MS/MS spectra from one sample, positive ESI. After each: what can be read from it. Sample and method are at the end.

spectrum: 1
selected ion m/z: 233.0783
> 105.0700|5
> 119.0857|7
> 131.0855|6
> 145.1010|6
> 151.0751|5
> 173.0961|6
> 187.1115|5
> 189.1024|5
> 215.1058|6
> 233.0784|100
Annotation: C11H14NaO4+; most likely C11H14O4 as [M+Na]+. No structure assigned. (p = 0.74). Elutes at 5.7 min.
Assigned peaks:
105.0700 C8H9+
119.0857 C9H11+
131.0855 C10H11+
151.0751 C9H11O2+
233.0784 C11H14NaO4+ (precursor)

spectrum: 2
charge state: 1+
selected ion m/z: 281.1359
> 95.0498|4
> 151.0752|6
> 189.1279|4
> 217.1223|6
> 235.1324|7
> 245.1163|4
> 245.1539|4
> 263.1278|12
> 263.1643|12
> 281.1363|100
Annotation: Ion formula probably C13H22NaO5+. Another ion of the same compound would help confirm this. (p = 0.87). Elutes at 5.7 min.
Assigned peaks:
95.0498 C6H7O+
151.0752 C9H11O2+
189.1279 C13H17O+
281.1363 C13H22NaO5+ (precursor)

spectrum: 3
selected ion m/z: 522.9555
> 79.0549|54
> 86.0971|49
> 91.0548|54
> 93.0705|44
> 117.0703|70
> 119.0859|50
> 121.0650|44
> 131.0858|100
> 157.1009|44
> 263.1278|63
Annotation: Low-mass fragments fit 157.1009 C12H13+, 131.0858 C10H11+, 121.0650 C8H9O+, 119.0859 C9H11+, 117.0703 C9H9+, 93.0705 C7H9+, 91.0548 C7H7+, 86.0971 C5H12N+, 79.0549 C6H7+. Commonly read as 91.0548 (benzyl or tropylium), 86.0971 (leucine or isoleucine immonium), though other structures fit. Elutes at 5.7 min.

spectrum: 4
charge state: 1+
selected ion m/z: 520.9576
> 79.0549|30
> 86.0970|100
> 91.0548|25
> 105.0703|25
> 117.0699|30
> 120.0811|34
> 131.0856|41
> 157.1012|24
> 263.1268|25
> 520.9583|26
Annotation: Low-mass fragments fit 157.1012 C12H13+, 131.0856 C10H11+, 120.0811 C8H10N+, 117.0699 C9H9+, 105.0703 C8H9+, 91.0548 C7H7+, 86.0970 C5H12N+, 79.0549 C6H7+. Commonly read as 120.0811 (phenylalanine immonium), 91.0548 (benzyl or tropylium), 86.0970 (leucine or isoleucine immonium), though other structures fit. Elutes at 5.8 min.

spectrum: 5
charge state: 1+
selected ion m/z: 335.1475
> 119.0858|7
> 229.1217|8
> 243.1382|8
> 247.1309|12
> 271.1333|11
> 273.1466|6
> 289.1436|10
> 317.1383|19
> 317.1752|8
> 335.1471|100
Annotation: Precursor loses H2O to 317.1383, CH2O2 to 289.1436, CH2O2 + H2O to 271.1333. Low-mass fragments fit 119.0858 C9H11+. Elutes at 5.9 min.

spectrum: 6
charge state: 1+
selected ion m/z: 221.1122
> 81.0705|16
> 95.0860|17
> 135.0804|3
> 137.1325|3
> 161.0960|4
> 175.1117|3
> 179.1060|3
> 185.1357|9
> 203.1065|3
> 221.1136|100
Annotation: Precursor loses HCl to 185.1357. Low-mass fragments fit 95.0860 C7H11+, 81.0705 C6H9+. Ranked ion formulas (unconfirmed): C11H22ClS+ (52% of fragment height). Elutes at 5.9 min.

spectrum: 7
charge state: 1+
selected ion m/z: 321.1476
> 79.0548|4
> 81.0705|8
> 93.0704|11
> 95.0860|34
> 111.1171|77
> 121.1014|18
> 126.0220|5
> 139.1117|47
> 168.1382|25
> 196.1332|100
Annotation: Ion formula probably C13H25N2O5S+. Class: Carboxylic acids and derivatives. (p = 0.70). Elutes at 5.9 min.
Assigned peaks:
79.0548 C6H7+
81.0705 C6H9+
93.0704 C7H9+
95.0860 C7H11+
111.1171 C8H15+
121.1014 C9H13+
126.0220 C2H8NO3S+
139.1117 C9H15O+
168.1382 C10H18NO+
196.1332 C11H18NO2+
Possible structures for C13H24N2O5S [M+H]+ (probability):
CCCCCCC=CC(=O)NCC(=O)NCCS(=O)(=O)O (in silico) (14%)
not listed (86%)

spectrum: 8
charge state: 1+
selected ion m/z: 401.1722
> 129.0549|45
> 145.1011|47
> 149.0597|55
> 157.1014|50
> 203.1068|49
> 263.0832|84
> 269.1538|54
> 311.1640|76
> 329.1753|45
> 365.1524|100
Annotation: Precursor loses 2 H2O to 365.1524. Low-mass fragments fit 157.1014 C12H13+, 145.1011 C11H13+, 129.0549 C6H9O3+. Elutes at 5.9 min.

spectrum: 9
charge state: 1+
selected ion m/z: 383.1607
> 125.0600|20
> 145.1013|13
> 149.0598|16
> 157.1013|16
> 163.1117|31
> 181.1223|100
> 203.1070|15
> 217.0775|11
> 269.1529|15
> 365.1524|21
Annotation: Ion formula probably C16H28N2NaO5S+. Another ion of the same compound would help confirm this. (p = 0.60). Elutes at 6.0 min.
Assigned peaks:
125.0600 C7H9O2+
145.1013 C11H13+
149.0598 C9H9O2+
157.1013 C12H13+
163.1117 C11H15O+
181.1223 C11H17O2+
203.1070 C13H15O2+
217.0775 C10H14N2NaS+
269.1529 C10H25N2O4S+
365.1524 C16H26N2NaO4S+

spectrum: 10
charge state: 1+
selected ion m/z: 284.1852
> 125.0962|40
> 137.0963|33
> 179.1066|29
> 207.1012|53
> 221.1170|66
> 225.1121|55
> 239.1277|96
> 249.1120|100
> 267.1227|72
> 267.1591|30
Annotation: C15H26NO4+; most likely C15H22O4 as [M+NH4]+. No structure assigned. (p = 0.79). Elutes at 6.0 min.
Assigned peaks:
125.0962 C8H13O+
137.0963 C9H13O+
179.1066 C11H15O2+
207.1012 C12H15O3+
221.1170 C13H17O3+
225.1121 C12H17O4+
239.1277 C13H19O4+
267.1591 C15H23O4+

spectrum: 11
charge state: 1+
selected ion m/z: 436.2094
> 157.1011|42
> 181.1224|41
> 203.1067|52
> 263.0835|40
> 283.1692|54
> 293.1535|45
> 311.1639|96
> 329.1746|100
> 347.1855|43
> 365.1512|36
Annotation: Reads as calcium adduct ion (CaC17H36N2O8+). (p = 0.63). Elutes at 6.0 min.

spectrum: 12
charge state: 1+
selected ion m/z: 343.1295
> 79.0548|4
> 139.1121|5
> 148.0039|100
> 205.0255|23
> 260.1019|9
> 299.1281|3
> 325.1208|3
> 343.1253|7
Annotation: C13H24N2NaO5S+; most likely C13H24N2O5S as [M+Na]+. No structure assigned. Class: Carboxylic acids and derivatives. (p = 0.84). Elutes at 6.0 min.
Assigned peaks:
79.0548 C6H7+
139.1121 C9H15O+
205.0255 C4H10N2NaO4S+
Possible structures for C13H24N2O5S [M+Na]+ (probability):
CCCCCCC=CC(=O)NCC(=O)NCCS(=O)(=O)O (in silico) (15%)
not listed (85%)

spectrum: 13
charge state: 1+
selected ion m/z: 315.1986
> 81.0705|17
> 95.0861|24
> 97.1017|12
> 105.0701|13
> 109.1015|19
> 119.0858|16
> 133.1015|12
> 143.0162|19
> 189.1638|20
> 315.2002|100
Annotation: Ranked ion formulas (unconfirmed): C17H31O3S+ (100% of fragment height). Assuming C17H31O3S+: peaks explained: 189.1638 C14H21+, 143.0162 C6H7O2S+, 133.1015 C10H13+, 119.0858 C9H11+, 109.1015 C8H13+, 105.0701 C8H9+, 97.1017 C7H13+, 95.0861 C7H11+, 81.0705 C6H9+. Elutes at 6.1 min.

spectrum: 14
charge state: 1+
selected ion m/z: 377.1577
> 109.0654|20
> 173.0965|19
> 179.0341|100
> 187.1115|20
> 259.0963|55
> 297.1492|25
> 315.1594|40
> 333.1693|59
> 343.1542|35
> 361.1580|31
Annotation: Precursor loses CO2 to 333.1693. Low-mass fragments fit 109.0654 C7H9O+. Elutes at 6.1 min.

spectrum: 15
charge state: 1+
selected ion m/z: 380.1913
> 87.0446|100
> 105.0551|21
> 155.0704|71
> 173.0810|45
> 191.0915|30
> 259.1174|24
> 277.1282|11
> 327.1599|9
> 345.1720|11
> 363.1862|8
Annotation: [M+NH4]+ of C16H26O9; best candidate, uncertain: CC(O)CC(=O)OC(C)CC(=O)OC(C)CC(=O)OC(C)CC(=O)O. Class: Carboxylic acids and derivatives. (p = 0.69). Elutes at 6.1 min.
Assigned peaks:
87.0446 C4H7O2+
105.0551 C4H9O3+
155.0704 C8H11O3+
173.0810 C8H13O4+
191.0915 C8H15O5+
259.1174 C12H19O6+
277.1282 C12H21O7+
Possible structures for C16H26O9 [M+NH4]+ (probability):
CC(O)CC(=O)OC(C)CC(=O)OC(C)CC(=O)OC(C)CC(=O)O (69%)
not listed (31%)

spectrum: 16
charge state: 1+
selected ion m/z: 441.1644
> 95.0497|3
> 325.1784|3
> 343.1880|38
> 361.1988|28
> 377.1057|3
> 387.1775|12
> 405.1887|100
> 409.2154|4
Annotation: C20H31ClNaO7+; most likely C20H31ClO7 as [M+Na]+. No structure assigned. (p = 0.86). Elutes at 6.1 min.
Assigned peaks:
343.1880 C19H28NaO4+
361.1988 C19H30NaO5+
405.1887 C20H30NaO7+

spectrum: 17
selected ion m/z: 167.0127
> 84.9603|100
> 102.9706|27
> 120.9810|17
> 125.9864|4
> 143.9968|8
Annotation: Likely inorganic or metal-containing ion. (p = 0.80). Elutes at 6.2 min.

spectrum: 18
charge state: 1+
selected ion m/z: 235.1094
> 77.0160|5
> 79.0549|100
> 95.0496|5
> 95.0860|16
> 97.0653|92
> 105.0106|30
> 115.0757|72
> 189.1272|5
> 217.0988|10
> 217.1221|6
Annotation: Precursor loses H2O to 217.0988. Ranked ion formulas (unconfirmed): C10H20O4P+ (74% of fragment height); C11H20ClO3+ (80% of fragment height). If right, neutral C10H19O4P, [M+H]+. Assuming C10H20O4P+: fragment formulas: 217.0988 C10H18O3P+, 97.0653 C6H9O+, 95.0860 C7H11+, 95.0496 C6H7O+, 79.0549 C6H7+. Elutes at 6.2 min.

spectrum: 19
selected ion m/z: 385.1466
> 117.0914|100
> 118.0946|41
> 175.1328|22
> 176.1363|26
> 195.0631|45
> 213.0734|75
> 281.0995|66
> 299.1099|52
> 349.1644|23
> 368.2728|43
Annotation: [M+Na]+ of C16H26O9; best candidate, uncertain: CC(O)CC(=O)OC(C)CC(=O)OC(C)CC(=O)OC(C)CC(=O)O. (p = 0.59). Elutes at 6.2 min.
Assigned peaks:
117.0914 C6H13O2+
175.1328 C9H19O3+
195.0631 C8H12NaO4+
213.0734 C8H14NaO5+
281.0995 C12H18NaO6+
299.1099 C12H20NaO7+
Possible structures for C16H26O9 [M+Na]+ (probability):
CC(O)CC(=O)OC(C)CC(=O)OC(C)CC(=O)OC(C)CC(=O)O (59%)
CCC(O)C(=O)OC(CC)C(=O)OC(CC)C(=O)OC(CC)C(=O)O (4%)
not listed (37%)

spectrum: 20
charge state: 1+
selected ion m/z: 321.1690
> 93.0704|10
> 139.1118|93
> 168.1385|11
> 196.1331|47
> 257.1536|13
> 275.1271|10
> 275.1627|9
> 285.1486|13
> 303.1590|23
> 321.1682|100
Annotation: Precursor loses H2O to 303.1590, 2 H2O to 285.1486, C2H6O to 275.1271, CH2O2 + H2O to 257.1536. Low-mass fragments fit 168.1385 C10H18NO+, 139.1118 C9H15O+, 93.0704 C7H9+. Elutes at 6.2 min.

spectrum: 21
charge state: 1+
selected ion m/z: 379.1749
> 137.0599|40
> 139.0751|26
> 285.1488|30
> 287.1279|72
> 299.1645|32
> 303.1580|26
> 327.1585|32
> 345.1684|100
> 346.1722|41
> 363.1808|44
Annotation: C20H27O7+; most likely C20H26O7 as [M+H]+. No structure assigned. (p = 0.84). Elutes at 6.3 min.
Assigned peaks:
137.0599 C8H9O2+
139.0751 C8H11O2+
285.1488 C18H21O3+
287.1279 C17H19O4+
299.1645 C19H23O3+

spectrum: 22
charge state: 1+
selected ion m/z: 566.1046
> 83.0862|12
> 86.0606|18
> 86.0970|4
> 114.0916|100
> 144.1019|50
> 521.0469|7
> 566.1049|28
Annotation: Low-mass fragments fit 114.0916 C6H12NO+, 86.0606 C4H8NO+, 83.0862 C6H11+. Elutes at 6.4 min.

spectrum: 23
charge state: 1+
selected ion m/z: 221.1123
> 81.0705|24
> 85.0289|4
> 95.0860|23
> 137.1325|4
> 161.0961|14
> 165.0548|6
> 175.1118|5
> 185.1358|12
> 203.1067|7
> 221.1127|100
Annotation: Precursor loses HCl to 185.1358. Low-mass fragments fit 95.0860 C7H11+, 85.0289 C4H5O2+, 81.0705 C6H9+. Elutes at 6.4 min.

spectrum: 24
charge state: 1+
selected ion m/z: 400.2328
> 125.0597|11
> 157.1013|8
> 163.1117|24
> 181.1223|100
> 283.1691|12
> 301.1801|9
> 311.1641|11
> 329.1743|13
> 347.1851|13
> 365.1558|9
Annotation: Ranked ion formulas (unconfirmed): C20H34NO7+ (88% of fragment height). If right, neutral C20H30O7, [M+NH4]+. Assuming C20H34NO7+: main product ions: 347.1851 C20H27O5+, 329.1743 C20H25O4+, 311.1641 C20H23O3+, 301.1801 C19H25O3+, 283.1691 C19H23O2+, 181.1223 C11H17O2+, 163.1117 C11H15O+, 157.1013 C12H13+, 125.0597 C7H9O2+. Elutes at 6.4 min.

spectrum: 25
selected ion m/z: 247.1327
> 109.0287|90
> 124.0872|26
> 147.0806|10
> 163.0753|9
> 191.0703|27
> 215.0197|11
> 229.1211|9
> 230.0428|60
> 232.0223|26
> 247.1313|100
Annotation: Precursor loses C4H8 to 191.0703. Low-mass fragments fit 124.0872 C6H10N3+, 109.0287 C6H5O2+. Elutes at 6.5 min.

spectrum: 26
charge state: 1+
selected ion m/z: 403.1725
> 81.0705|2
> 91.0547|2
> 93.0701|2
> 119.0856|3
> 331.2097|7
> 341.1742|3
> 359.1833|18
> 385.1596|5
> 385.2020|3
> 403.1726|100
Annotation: C20H28NaO7+; most likely C20H28O7 as [M+Na]+. No structure assigned. (p = 0.79). Elutes at 6.5 min.
Assigned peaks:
81.0705 C6H9+
91.0547 C7H7+
93.0701 C7H9+
119.0856 C9H11+
341.1742 C19H26NaO4+
359.1833 C19H28NaO5+
403.1726 C20H28NaO7+ (precursor)

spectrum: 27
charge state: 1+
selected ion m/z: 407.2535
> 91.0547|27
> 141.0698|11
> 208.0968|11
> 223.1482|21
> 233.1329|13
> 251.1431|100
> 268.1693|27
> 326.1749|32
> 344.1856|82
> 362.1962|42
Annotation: Precursor loses C2H7N to 362.1962. Low-mass fragments fit 141.0698 C11H9+, 91.0547 C7H7+. Commonly read as 91.0547 (benzyl or tropylium), though other structures fit. Ranked ion formulas (unconfirmed): C22H35N2O5+ (79% of fragment height). Elutes at 6.6 min.

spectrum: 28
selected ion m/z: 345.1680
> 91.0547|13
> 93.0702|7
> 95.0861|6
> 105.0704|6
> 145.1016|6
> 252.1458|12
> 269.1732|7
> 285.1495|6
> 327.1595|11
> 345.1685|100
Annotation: Ion formula probably C18H26NaO5+. (p = 0.72). Elutes at 6.6 min.
Assigned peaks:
91.0547 C7H7+
93.0702 C7H9+
95.0861 C7H11+
105.0704 C8H9+
145.1016 C11H13+
285.1495 C18H21O3+
345.1685 C18H26NaO5+ (precursor)

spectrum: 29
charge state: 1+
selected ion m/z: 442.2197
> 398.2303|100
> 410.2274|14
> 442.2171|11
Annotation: Ion formula probably C23H33NNaO6+. (p = 0.51). Elutes at 6.6 min.
Assigned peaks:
398.2303 C22H33NNaO4+
442.2171 C23H33NNaO6+ (precursor)

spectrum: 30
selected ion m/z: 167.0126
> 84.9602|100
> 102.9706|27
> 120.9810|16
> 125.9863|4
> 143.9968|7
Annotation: Likely inorganic or metal-containing ion. (p = 0.80). Elutes at 6.6 min.

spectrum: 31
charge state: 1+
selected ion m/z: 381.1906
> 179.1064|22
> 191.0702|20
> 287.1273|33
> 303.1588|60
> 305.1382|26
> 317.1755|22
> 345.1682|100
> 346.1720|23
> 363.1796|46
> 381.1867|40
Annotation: C20H29O7+; most likely C20H28O7 as [M+H]+. No structure assigned. (p = 0.90). Elutes at 6.6 min.
Assigned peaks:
179.1064 C11H15O2+
191.0702 C11H11O3+
287.1273 C17H19O4+
303.1588 C18H23O4+
305.1382 C17H21O5+
317.1755 C19H25O4+
363.1796 C20H27O6+

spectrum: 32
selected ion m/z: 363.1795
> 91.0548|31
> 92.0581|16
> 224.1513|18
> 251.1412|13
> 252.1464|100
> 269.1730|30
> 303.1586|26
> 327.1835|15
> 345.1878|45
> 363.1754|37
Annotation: Ion formula probably C20H27O6+. Much of the strong signal is not assigned to this ion. Elutes at 6.6 min.

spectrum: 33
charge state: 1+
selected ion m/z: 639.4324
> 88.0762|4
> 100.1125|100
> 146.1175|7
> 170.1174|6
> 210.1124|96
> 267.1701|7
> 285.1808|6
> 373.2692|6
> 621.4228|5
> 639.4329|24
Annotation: C33H59N4O8+; most likely C33H58N4O8 as [M+H]+. No structure assigned. Class: Peptidomimetics. (p = 0.84). Elutes at 6.7 min.
Assigned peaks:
88.0762 C4H10NO+
100.1125 C6H14N+
146.1175 C7H16NO2+
170.1174 C9H16NO2+
210.1124 C11H16NO3+
267.1701 C14H23N2O3+
285.1808 C14H25N2O4+
373.2692 C19H37N2O5+
621.4228 C33H57N4O7+
639.4329 C33H59N4O8+ (precursor)
Possible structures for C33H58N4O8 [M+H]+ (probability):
Sporidesmolide-I, CC(C)CC1N=C(O)C(C(C)C)N=C(O)C(C(C)C)OC(=O)C(CC(C)C)N(C)C(=O)C(C(C)C)N=C(O)C(C(C)C)OC1=O (9%)
CC(C)CC1NC(=O)C(C(C)C)NC(=O)CC(C)COC(=O)C(CC(C)C)N(C)C(=O)C(C(C)C)NC(=O)C(C(C)C)OC1=O (7%)
not listed (84%)

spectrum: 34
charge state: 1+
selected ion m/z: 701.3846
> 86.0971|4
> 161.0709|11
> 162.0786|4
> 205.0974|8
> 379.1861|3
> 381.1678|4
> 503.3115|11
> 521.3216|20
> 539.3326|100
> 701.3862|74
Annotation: Precursor loses C6H10O5 to 539.3326, C6H12O6 to 521.3216. Ranked ion formulas (unconfirmed): C34H57N2O13+ (100% of fragment height). Elutes at 6.8 min.

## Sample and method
Source given for the study: environmental samples
Instrument: Q Exactive
This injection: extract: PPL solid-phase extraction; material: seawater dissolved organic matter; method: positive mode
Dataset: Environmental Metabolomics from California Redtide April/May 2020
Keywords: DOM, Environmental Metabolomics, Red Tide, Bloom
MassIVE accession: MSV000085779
